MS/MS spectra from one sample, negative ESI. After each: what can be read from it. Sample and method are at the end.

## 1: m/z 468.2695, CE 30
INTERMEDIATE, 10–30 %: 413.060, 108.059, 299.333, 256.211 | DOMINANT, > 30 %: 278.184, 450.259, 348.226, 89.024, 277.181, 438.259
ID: Ion formula probably C25H39O8-. What was isolated is the M+1 isotope of that ion. It comes off at 1.2 min.

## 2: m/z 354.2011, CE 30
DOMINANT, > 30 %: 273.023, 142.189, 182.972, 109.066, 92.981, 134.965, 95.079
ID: Composition C19H29O6-; not identified further. What was isolated is the M+1 isotope of that ion. It comes off at 1.2 min.

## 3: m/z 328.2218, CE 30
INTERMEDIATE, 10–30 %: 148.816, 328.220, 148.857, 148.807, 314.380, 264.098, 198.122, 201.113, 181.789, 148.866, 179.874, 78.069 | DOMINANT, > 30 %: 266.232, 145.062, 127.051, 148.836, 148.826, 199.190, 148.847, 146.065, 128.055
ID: Ion formula probably C18H31O5-. What was isolated is the M+1 isotope of that ion. It comes off at 1.2 min.

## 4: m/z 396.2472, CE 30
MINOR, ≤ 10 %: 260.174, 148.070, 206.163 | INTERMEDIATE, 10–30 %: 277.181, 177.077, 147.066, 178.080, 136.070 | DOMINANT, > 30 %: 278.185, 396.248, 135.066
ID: Ion formula probably C22H35O6-. What was isolated is the M+1 isotope of that ion. It comes off at 1.2 min.

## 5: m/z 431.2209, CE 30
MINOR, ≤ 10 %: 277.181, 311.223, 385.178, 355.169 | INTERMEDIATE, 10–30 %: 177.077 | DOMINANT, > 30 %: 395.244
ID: [M+Cl]- of C22H36O6; best candidate, uncertain: CC(C)(C)c1cc(CCC(=O)OCC(CO)(CO)CO)cc(C(C)(C)C)c1O. Estimated probability 0.50. It comes off at 1.2 min.
Possible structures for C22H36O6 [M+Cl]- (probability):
CC(C)(C)c1cc(CCC(=O)OCC(CO)(CO)CO)cc(C(C)(C)C)c1O, p=50%
CC(C)(C)c1cc(CCC(=O)C(O)C(CO)(CO)CO)cc(C(C)(C)C)c1O, p=4%
CCCCc1cc(CCC(=O)OCC(CO)(CO)CO)cc(CCCC)c1O, p=3%
not listed, p=43%
Peak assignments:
177.077: C7H13O5-
277.181: C17H25O3-
311.223: C18H31O4-
355.169: C19H28ClO4-
385.178: C20H30ClO5-
395.244: C22H35O6-

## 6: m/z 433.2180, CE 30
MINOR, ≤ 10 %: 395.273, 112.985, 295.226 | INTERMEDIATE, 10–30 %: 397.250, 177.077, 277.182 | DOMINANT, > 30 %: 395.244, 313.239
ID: Ion formula probably C22H36ClO6-. What was isolated is the M+2 isotope of that ion. Estimated probability 0.73. It comes off at 1.2 min.

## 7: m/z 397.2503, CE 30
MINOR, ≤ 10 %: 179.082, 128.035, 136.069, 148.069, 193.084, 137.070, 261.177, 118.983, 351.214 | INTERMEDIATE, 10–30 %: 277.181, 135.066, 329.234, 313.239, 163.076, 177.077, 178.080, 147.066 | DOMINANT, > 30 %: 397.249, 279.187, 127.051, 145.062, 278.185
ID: Unknown. It comes off at 1.2 min.

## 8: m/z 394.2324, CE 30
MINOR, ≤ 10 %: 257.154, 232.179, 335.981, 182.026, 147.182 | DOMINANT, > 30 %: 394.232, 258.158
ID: Composition C22H33O6-; not identified further. What was isolated is the M+1 isotope of that ion. It comes off at 1.2 min.

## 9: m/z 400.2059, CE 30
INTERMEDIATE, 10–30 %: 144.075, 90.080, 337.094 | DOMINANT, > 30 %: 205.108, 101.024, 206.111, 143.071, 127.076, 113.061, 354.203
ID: Composition C20H31O8-; not identified further. What was isolated is the M+1 isotope of that ion. Estimated probability 0.97. It comes off at 1.2 min.

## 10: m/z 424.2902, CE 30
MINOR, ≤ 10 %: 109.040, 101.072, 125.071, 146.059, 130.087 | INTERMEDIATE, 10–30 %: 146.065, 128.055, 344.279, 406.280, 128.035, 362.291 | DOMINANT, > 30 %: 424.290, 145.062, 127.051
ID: C23H39N2O5-; most likely C23H40N2O5 as [M-H]-. No structure assigned. Likely class: Carboxylic acids and derivatives. What was isolated is the M+1 isotope of that ion. Estimated probability 0.92. It comes off at 1.2 min.

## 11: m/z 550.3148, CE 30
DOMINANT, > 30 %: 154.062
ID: Ion formula probably C26H49NO9P-. This ion alone may not settle the call. It comes off at 1.2 min.

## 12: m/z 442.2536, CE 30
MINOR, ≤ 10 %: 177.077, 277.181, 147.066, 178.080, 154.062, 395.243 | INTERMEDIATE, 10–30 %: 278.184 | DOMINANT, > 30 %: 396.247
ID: Composition C23H37O8-; not identified further. What was isolated is the M+1 isotope of that ion. It comes off at 1.2 min.

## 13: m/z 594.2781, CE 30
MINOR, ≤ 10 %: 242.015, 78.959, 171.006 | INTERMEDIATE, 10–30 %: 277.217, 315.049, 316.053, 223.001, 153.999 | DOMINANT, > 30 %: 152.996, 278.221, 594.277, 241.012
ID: Composition C27H46O12P-; not identified further. What was isolated is the M+1 isotope of that ion. Estimated probability 0.98. It comes off at 1.2 min.

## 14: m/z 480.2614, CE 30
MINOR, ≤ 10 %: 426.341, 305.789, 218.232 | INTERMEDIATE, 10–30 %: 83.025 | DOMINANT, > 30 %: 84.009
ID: Unassigned. It comes off at 1.2 min.

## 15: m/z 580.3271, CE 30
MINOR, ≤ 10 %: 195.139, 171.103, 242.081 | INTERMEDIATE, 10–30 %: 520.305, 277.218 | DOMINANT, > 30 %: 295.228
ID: Tentatively the lipid LPC 18:2;O (C26H50NO8P, [M+HCOO]-). Estimated probability 0.95. It comes off at 1.2 min.
Peak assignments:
171.103: C9H15O3-
195.139: C12H19O2-
242.081: C7H17NO6P-
277.218: C18H29O2-
295.228: C18H31O3-
520.305: C25H47NO8P-

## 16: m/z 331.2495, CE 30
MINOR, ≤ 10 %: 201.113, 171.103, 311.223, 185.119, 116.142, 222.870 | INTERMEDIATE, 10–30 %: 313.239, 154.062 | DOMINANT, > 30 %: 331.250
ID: [M-H]- of C18H36O5; probably 9,10,11-trihydroxyoctadecanoic acid, CCCCCCCC(O)C(O)C(O)CCCCCCCC(=O)O or a near isomer. Estimated probability 0.77. It comes off at 1.2 min.
Possible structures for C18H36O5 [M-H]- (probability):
Isophloionolic acid, O=C(O)CCCCCCCC(O)C(O)CCCCCCCCO, p=18%
9,10,11-trihydroxyoctadecanoic acid, CCCCCCCC(O)C(O)C(O)CCCCCCCC(=O)O, p=10%
9,10,12-trihydroxyoctadecanoic acid, CCCCCCC(O)CC(O)C(O)CCCCCCCC(=O)O, p=4%
not listed, p=68%
Peak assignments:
171.103: C9H15O3-
185.119: C10H17O3-
201.113: C10H17O4-
313.239: C18H33O4-
331.250: C18H35O5- (precursor)

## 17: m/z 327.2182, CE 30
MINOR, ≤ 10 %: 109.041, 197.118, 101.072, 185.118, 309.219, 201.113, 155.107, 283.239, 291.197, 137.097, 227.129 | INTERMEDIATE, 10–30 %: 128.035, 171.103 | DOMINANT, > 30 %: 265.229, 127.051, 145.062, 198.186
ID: Composition C18H31O5-; not identified further. May be an in-source fragment. Much of the strong signal is not assigned to this ion. The spectrum may be mixed. It comes off at 1.3 min.

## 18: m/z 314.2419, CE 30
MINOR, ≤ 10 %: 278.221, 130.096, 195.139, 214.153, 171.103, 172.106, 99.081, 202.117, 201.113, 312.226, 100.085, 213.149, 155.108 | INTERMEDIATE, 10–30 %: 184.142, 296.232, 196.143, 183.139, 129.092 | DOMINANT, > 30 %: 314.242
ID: Composition C18H33O4-; not identified further. What was isolated is the M+1 isotope of that ion. It comes off at 1.3 min.

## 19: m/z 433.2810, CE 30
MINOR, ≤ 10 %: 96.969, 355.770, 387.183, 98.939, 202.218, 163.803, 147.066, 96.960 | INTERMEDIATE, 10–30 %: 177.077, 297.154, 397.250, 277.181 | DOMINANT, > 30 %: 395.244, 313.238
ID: Ion formula probably C22H41O8-. The spectrum may be mixed. It comes off at 1.3 min.

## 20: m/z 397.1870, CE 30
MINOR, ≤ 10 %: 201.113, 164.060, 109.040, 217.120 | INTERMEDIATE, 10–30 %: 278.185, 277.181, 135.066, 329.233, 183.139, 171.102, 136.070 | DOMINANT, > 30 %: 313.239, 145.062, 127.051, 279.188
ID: Unknown. The spectrum may be mixed. It comes off at 1.3 min.

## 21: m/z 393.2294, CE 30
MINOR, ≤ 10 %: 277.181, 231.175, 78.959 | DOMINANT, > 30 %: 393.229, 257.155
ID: Ion formula probably C22H33O6-. Estimated probability 0.52. It comes off at 1.3 min.
Peak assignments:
231.175: C16H23O-
257.155: C17H21O2-
277.181: C17H25O3-
393.229: C22H33O6- (precursor)

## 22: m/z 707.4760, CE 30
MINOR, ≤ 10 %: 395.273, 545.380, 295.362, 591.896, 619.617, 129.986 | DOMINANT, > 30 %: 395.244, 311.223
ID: Ion formula probably C40H67O10-. Estimated probability 0.51. It comes off at 1.3 min.
Peak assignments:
311.223: C18H31O4-
395.244: C22H35O6-

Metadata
Organism or sample type: Helicoverpa armigera
Mass spectrometer: Thermo Fusion Tribrid Orbitrap
Run details: treatment: artificial diet with rCanPI-7 protease inhibitor; medium: artificial diet; time: mid response (12-24 h); method: negative mode; material: whole larvae; chromatography: Reversed phase; ACQUITY UPLC HSS T3 (100 x 2.1mm,1.8um)
Project: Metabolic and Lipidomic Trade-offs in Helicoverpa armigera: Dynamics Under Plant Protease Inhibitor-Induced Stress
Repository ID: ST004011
